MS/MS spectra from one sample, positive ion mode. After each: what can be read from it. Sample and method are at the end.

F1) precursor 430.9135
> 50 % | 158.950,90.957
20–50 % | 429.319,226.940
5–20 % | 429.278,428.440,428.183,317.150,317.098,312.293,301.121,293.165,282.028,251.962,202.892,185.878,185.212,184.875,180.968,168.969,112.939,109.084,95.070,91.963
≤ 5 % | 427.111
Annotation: Reads as inorganic or metal-containing ion. Eluted at 6.6 min.

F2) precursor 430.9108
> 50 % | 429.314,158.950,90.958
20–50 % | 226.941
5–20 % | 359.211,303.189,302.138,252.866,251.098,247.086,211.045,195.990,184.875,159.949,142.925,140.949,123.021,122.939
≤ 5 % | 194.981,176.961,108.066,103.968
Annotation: Reads as inorganic or metal-containing ion. Eluted at 6.7 min.

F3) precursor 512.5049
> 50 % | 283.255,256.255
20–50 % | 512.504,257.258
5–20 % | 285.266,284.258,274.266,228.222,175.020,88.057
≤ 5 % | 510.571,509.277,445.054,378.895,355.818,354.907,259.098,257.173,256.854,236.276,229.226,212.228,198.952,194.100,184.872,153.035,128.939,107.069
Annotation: The ion is C32H66NO3+. This scan alone may not settle the call. Some main peaks are unassigned, so the spectrum may be mixed. Eluted at 6.7 min.

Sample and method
Instrument: maXis
Sample metadata: run type: medium control; time: 72 h anaerobic incubation; strain: Propionibacterium acidifaciens F0233; method: polar C18 reverse phase, positive ESI, maXis Q-ToF; medium: reinforced clostridial medium with bile salts; extract: methanol
Study: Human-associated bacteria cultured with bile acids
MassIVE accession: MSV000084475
